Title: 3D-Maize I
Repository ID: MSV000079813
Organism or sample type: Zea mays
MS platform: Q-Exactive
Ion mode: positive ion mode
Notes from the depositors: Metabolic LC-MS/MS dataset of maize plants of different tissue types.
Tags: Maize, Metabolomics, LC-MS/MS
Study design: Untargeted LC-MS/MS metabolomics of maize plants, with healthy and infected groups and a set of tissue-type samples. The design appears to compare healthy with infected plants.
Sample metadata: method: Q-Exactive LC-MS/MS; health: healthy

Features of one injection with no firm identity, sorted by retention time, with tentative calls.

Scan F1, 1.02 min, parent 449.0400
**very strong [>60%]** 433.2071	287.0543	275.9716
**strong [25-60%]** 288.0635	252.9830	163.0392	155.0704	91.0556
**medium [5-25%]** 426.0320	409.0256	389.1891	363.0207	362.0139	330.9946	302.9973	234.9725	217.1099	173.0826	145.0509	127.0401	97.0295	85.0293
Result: Low-mass fragments fit 173.0826 C9H9N4+, 155.0704 C8H11O3+, 85.0293 C4H5O2+.

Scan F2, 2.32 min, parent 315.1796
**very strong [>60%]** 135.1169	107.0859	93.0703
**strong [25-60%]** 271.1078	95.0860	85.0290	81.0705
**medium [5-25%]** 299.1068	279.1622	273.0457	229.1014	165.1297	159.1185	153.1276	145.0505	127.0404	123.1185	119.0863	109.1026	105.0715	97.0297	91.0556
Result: Losses from the precursor: C6H10O5 to 153.1276, C6H12O6 to 135.1169. Tentative formulas, best first: C16H27O6+ (49% of fragment height). If right, neutral C16H26O6, [M+H]+. Under C16H27O6+: main product ions: 153.1276 C10H17O+, 145.0505 C6H9O4+, 135.1169 C10H15+, 119.0863 C9H11+, 107.0859 C8H11+, 95.0860 C7H11+, 93.0703 C7H9+, 85.0290 C4H5O2+, 81.0705 C6H9+.

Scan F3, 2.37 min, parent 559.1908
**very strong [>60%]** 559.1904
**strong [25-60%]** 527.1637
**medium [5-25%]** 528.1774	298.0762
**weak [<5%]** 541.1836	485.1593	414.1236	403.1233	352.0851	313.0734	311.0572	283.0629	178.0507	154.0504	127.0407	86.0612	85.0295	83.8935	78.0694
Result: Best ion formula, uncertain: C25H32N2NaO11+. Another ion of the same compound would help confirm this. Estimated probability 0.68.
Peak assignments: 85.0295: C4H5O2+; 86.0612: C4H8NO+; 154.0504: C7H8NO3+; 178.0507: C9H8NO3+; 313.0734: C8H18NaO11+; 352.0851: C10H19NNaO11+; 527.1637: C24H28N2NaO10+ loss of CH4O; 559.1904: C25H32N2NaO11+ (precursor)

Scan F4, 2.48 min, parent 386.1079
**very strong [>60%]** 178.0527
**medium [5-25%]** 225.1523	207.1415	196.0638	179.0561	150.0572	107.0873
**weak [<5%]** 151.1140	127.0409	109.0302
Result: Best ion formula, uncertain: C16H20NO10+. Another ion of the same compound would help confirm this. Some main peaks are unassigned, so the spectrum may be mixed.

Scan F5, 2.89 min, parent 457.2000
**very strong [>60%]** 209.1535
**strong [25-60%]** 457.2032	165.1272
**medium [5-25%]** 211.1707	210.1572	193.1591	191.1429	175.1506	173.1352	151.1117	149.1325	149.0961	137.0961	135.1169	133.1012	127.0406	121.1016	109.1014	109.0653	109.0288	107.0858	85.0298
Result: Low-mass fragments fit 149.1325 C11H17+, 135.1169 C10H15+, 133.1012 C10H13+, 121.1016 C9H13+, 109.1014 C8H13+, 109.0653 C7H9O+, 109.0288 C6H5O2+, 107.0858 C8H11+.

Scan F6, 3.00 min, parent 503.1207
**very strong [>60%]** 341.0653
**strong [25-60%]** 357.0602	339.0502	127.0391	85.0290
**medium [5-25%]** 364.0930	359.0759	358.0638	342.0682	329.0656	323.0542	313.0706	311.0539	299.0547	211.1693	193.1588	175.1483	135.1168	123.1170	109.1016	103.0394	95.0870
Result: Best ion formula, uncertain: C24H23O12+. Estimated probability 0.62.
Peak assignments: 85.0290: C4H5O2+; 103.0394: C4H7O3+; 109.1016: C8H13+; 123.1170: C9H15+; 127.0391: C6H7O3+; 135.1168: C10H15+; 299.0547: C16H11O6+; 313.0706: C17H13O6+; 329.0656: C17H13O7+; 339.0502: C18H11O7+; 341.0653: C18H13O7+; 357.0602: C18H13O8+; 359.0759: C18H15O8+

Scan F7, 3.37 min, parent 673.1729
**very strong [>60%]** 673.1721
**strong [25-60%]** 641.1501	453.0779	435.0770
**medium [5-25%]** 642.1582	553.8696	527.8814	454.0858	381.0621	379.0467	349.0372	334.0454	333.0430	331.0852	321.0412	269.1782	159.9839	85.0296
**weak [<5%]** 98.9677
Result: C30H34NaO16+; most likely C30H34O16 as [M+Na]+. No structure assigned. Estimated probability 0.97.
Peak assignments: 333.0430: C10H14NaO11+; 349.0372: C10H14NaO12+; 379.0467: C20H11O8+; 381.0621: C20H13O8+; 641.1501: C29H30NaO15+ loss of CH4O; 642.1582: C29H31NaO15+•; 673.1721: C30H34NaO16+ (precursor)

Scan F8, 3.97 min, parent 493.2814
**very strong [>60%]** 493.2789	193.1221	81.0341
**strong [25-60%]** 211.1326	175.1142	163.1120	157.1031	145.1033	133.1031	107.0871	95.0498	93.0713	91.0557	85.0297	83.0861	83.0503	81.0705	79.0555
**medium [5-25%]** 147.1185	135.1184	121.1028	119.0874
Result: Low-mass fragments fit 163.1120 C11H15O+, 95.0498 C6H7O+, 83.0861 C6H11+, 81.0705 C6H9+, 81.0341 C5H5O+.
